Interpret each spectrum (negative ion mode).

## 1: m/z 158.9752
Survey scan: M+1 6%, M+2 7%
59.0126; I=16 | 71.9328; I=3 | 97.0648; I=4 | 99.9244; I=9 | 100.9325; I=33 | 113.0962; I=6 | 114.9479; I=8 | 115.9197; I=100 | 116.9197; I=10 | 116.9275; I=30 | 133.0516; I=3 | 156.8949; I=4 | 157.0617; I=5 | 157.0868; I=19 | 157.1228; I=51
Reads as inorganic or metal-containing ion. RT 138 s. Collision energy 24.

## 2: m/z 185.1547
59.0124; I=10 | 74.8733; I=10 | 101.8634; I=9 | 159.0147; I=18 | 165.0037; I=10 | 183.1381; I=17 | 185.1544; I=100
Tentative composition C11H21O2-. The spectrum may be mixed. RT 135 s. Collision energy 24.

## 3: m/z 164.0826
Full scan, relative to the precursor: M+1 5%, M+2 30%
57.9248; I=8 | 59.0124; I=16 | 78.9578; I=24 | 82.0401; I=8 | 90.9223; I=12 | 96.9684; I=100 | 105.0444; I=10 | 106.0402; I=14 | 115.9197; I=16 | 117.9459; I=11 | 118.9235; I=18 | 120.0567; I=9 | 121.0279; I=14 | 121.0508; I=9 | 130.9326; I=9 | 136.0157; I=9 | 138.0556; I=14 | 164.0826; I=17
Unassigned. RT 130 s. Collision energy 24.

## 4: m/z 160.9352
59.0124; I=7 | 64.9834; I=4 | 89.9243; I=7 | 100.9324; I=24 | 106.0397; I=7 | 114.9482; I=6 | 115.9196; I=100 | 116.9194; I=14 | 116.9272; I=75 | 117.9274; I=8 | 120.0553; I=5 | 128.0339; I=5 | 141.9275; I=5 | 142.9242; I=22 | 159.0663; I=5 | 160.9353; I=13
Reads as inorganic or metal-containing ion. The spectrum may be mixed. RT 136 s. Collision energy 24.

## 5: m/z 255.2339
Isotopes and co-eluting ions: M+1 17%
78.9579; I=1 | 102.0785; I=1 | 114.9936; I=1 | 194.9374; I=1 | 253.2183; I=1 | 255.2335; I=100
Tentative composition C16H31O2-. RT 140 s. Collision energy 24.

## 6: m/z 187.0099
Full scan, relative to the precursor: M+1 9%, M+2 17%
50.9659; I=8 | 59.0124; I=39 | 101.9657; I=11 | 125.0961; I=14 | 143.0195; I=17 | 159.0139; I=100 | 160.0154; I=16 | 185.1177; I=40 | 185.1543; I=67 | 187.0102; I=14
Neutral losses: CO to 159.0139, CO2 to 143.0195. RT 139 s. Collision energy 24.

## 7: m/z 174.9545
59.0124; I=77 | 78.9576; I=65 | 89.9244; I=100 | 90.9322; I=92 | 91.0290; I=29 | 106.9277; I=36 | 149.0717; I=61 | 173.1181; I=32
Reads as inorganic or metal-containing ion. The spectrum may be mixed. RT 140 s. Collision energy 24.

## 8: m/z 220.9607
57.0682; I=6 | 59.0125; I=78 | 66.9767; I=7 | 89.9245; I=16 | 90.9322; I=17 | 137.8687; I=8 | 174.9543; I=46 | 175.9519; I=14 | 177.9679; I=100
Reads as inorganic or metal-containing ion. The spectrum may be mixed. RT 133 s. Collision energy 24.

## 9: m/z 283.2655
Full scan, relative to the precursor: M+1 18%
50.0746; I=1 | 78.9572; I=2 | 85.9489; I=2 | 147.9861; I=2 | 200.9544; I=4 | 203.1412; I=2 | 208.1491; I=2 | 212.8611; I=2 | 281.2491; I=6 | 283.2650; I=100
Tentative composition C18H35O2-. RT 141 s. Collision energy 24.

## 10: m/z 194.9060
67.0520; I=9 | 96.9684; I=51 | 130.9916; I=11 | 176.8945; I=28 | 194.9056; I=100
Reads as inorganic or metal-containing ion. RT 139 s. Collision energy 24.

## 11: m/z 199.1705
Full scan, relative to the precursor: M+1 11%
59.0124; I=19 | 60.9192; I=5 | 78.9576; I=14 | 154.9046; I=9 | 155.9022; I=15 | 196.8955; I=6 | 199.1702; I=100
Tentative composition C12H23O2-. A better scan would help confirm this. RT 137 s. Collision energy 24.

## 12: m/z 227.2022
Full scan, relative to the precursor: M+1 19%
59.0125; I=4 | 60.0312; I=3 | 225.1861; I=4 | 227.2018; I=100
Tentative composition C14H27O2-. RT 136 s. Collision energy 24.

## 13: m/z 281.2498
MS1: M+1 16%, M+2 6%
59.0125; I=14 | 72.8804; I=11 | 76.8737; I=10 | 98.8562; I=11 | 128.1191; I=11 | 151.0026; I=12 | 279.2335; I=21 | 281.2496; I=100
Tentative composition C18H33O2-. RT 137 s. Collision energy 24.

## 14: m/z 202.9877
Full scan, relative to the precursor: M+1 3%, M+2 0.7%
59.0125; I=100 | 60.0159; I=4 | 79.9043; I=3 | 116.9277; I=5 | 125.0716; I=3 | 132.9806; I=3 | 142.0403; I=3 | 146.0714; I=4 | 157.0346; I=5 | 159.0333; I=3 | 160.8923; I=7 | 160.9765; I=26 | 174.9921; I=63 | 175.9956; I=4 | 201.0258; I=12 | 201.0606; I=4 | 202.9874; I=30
Neutral losses: CO to 174.9921, C2H2O to 160.9765. RT 143 s. Collision energy 24.

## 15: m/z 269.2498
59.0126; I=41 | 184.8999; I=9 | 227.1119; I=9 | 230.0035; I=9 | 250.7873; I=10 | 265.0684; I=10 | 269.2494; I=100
Tentative composition C17H33O2-. The spectrum may be mixed. RT 134 s. Collision energy 24.

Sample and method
Organism: Homo sapiens
Mass spectrometer: Thermo Q Exactive Orbitrap
Preparation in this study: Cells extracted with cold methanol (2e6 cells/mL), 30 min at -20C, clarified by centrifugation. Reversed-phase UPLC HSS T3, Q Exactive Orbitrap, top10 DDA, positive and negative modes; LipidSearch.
Strain: mobilized peripheral blood CD34+ cells
Material: cultured cells
This injection: group: mPB-CD34+; chromatography: Reversed phase; ACQUITY UPLC HSS T3 (150 x 2.1mm,1.8um)
Data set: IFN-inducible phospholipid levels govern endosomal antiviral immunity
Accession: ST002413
